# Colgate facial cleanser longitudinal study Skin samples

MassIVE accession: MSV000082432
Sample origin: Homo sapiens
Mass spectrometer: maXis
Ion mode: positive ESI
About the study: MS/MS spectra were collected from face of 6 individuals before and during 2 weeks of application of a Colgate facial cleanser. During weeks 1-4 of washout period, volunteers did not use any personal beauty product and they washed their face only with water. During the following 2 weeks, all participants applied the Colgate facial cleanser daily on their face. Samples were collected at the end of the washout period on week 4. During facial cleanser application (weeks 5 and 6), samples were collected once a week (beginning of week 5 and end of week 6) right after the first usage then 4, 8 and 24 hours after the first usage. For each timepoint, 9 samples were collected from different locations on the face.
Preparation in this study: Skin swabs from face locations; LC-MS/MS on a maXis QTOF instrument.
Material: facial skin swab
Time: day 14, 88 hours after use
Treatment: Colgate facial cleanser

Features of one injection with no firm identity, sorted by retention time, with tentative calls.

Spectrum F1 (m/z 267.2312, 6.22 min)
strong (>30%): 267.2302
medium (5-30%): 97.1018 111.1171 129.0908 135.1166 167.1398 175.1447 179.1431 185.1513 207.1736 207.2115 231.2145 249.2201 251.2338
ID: The ion is C17H31O2+.

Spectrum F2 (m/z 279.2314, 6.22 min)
strong (>30%): 261.2201 [C18H29O+] 279.2281 [C18H31O2+ (precursor)]
medium (5-30%): 95.0833 107.0850 [C8H11+] 123.1202 135.1169 [C10H15+] 149.0950 [C10H13O+] 153.0895 [C9H13O2+] 163.1100 [C11H15O+] 165.1600 167.1059 [C10H15O2+] 219.2096 [C16H27+] 243.2156 263.2406
ID: The ion is C18H31O2+.

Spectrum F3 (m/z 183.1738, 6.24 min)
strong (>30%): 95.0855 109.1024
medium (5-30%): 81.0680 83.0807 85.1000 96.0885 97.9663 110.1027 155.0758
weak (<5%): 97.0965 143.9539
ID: The ion is C12H23O+. A better scan would help confirm this.

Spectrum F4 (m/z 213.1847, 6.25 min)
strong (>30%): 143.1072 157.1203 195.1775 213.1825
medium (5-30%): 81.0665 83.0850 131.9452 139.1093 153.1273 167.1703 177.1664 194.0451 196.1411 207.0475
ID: Ion C13H25O2+, likely [M+H]+ of C13H24O2; structure open.

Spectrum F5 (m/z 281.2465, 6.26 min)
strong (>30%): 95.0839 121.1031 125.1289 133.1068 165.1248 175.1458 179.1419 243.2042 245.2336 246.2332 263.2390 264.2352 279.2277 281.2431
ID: No annotation.

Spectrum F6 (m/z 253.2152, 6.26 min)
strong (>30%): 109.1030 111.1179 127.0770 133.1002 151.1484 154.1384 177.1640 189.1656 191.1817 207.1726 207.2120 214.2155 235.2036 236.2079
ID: Precursor loses H2O to 235.2036, C2H6O to 207.1726. By mass alone: 151.1484 C11H19+.

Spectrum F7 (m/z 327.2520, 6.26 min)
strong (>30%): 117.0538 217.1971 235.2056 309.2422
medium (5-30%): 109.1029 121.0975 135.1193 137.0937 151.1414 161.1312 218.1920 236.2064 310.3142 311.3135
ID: Tentatively the lipid MG 16:2 (C19H34O4, [M+H]+).

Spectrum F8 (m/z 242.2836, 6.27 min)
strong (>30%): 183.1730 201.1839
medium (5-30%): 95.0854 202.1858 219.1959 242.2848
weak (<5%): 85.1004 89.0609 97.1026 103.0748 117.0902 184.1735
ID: Best ion formula, uncertain: C16H36N+. A better scan would help confirm this. Some main peaks are unassigned, so the spectrum may be mixed.

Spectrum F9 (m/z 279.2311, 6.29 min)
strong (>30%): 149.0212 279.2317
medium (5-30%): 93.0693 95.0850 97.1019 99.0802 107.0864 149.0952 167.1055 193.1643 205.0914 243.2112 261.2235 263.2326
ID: The ion is C18H31O2+.

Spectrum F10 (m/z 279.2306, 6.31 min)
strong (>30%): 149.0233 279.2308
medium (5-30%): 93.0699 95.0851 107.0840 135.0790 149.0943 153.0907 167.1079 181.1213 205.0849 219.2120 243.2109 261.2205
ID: The ion is C18H31O2+.

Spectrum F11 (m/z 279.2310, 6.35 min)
strong (>30%): 149.0230 279.2301 [C18H31O2+ (precursor)]
medium (5-30%): 93.0691 [C7H9+] 95.0851 [C7H11+] 107.0837 [C8H11+] 149.0952 [C10H13O+] 150.0264 153.0914 [C9H13O2+] 167.1056 [C10H15O2+] 181.1210 [C11H17O2+] 205.0853 219.2103 [C16H27+] 243.2102 [C18H27+] 261.2201 [C18H29O+]
ID: Ion C18H31O2+, likely [M+H]+ of C18H30O2; structure open.

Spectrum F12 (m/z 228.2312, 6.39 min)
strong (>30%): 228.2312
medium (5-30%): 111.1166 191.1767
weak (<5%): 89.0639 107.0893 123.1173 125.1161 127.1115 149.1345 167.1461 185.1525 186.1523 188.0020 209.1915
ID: Best ion formula, uncertain: C14H30NO+. A better scan would help confirm this.

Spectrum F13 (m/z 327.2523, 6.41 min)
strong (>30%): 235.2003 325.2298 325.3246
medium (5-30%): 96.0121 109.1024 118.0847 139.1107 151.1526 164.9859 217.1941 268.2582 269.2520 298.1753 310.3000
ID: The ion is C19H35O4+. A better scan would help confirm this. Some main peaks are unassigned, so the spectrum may be mixed.

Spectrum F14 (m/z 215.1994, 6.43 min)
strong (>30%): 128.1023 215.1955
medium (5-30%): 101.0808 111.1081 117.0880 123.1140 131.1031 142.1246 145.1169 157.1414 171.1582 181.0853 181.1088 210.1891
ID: No confident match or formula.

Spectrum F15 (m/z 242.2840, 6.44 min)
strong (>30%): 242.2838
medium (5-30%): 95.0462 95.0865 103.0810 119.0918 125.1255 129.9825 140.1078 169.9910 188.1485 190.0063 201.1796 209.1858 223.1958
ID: Best ion formula, uncertain: C16H36N+. Some main peaks are unassigned, so the spectrum may be mixed.

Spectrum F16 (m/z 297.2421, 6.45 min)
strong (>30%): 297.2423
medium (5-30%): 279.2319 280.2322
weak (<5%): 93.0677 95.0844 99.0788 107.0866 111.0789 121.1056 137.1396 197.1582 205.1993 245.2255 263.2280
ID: The ion is C18H33O3+.

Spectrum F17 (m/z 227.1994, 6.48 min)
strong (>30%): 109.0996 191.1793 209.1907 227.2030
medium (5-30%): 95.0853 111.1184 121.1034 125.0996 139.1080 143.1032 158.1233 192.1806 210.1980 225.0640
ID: Formula candidates: C14H27O2+ (42% of fragment height). Top candidate: [M+H]+ of C14H26O2. Under C14H27O2+: peaks explained: 209.1907 C14H25O+, 191.1793 C14H23+, 109.0996 C8H13+, 95.0853 C7H11+.

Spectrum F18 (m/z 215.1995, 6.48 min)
strong (>30%): 215.1988 [C13H27O2+ (precursor)]
medium (5-30%): 95.0825 101.0588 [C5H9O2+] 109.1003 [C8H13+]
weak (<5%): 85.0983 97.0641 [C6H9O+] 97.1008 [C7H13+] 103.0719 107.0855 [C8H11+] 111.1143 117.0924 123.1160 131.1072 [C7H15O2+] 177.1646
ID: Ion C13H27O2+, likely [M+H]+ of C13H26O2; structure open.
Candidates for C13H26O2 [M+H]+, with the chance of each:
  Methyl laurate, CCCCCCCCCCCC(=O)OC, p=0.25
  Undecyl acetate, CCCCCCCCCCCOC(C)=O, p=0.06
  none of these, p=0.69

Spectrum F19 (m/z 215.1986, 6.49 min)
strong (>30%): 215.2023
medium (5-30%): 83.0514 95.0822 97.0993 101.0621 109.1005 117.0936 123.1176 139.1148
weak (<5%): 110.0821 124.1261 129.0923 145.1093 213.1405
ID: No annotation.

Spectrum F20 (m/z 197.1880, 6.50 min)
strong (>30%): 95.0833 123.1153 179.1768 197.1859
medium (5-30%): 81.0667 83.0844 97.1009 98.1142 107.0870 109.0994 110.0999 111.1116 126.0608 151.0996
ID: Precursor loses H2O to 179.1768. By mass alone: 97.1009 C7H13+, 83.0844 C6H11+.

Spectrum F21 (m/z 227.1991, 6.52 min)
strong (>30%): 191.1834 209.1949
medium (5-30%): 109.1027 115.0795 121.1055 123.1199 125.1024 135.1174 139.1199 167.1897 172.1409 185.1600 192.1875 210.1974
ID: The ion is C14H27O2+. A better scan would help confirm this. Some main peaks are unassigned, so the spectrum may be mixed.

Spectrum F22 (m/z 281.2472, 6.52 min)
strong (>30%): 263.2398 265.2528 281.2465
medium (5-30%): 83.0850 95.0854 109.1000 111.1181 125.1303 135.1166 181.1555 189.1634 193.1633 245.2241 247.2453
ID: The ion is C18H33O2+.

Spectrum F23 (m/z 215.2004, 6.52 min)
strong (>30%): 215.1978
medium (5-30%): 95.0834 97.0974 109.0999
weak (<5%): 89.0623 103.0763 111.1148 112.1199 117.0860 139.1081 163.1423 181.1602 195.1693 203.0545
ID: Ion C13H27O2+, likely [M+H]+ of C13H26O2; structure open.

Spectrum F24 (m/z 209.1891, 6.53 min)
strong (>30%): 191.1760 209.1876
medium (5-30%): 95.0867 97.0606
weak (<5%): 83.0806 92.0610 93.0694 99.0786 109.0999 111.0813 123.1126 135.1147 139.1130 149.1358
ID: The ion is C14H25O+. A better scan would help confirm this.

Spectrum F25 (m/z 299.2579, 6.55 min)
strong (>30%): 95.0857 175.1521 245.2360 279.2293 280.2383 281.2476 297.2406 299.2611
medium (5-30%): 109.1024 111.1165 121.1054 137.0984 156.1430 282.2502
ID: Precursor loses H2O to 281.2476. Formula candidates: C18H35O3+ (51% of fragment height). Under C18H35O3+: fragment formulas: 281.2476 C18H33O2+, 111.1165 C8H15+, 95.0857 C7H11+.

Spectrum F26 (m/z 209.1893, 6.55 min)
strong (>30%): 209.1888 [C14H25O+ (precursor)]
medium (5-30%): 121.1022 191.1791 [C14H23+]
weak (<5%): 95.0858 [C7H11+] 97.1084 99.0821 107.0856 [C8H11+] 109.1054 111.0832 135.1225 136.1215 137.1355 149.1338 192.1798
ID: The ion is C14H25O+. A better scan would help confirm this.

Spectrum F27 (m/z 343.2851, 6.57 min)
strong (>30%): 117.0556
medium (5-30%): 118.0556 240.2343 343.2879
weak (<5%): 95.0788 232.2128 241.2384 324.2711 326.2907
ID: Best ion formula, uncertain: C20H39O4+. A better scan would help confirm this.

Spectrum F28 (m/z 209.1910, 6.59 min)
strong (>30%): 209.1907 [C14H25O+ (precursor)]
medium (5-30%): 191.1781 [C14H23+] 192.1835
weak (<5%): 83.0859 [C6H11+] 85.1033 93.0708 95.0862 [C7H11+] 97.0667 97.1003 [C7H13+] 107.0876 113.0631 121.1004 [C9H13+] 135.1200 149.1336
ID: Ion C14H25O+, likely [M+H-H2O]+ of C14H26O2; structure open. A better scan would help confirm this.

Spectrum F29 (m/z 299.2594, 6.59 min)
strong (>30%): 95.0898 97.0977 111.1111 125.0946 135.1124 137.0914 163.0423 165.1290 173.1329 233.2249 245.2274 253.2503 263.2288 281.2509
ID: The ion is C18H35O3+. A better scan would help confirm this.
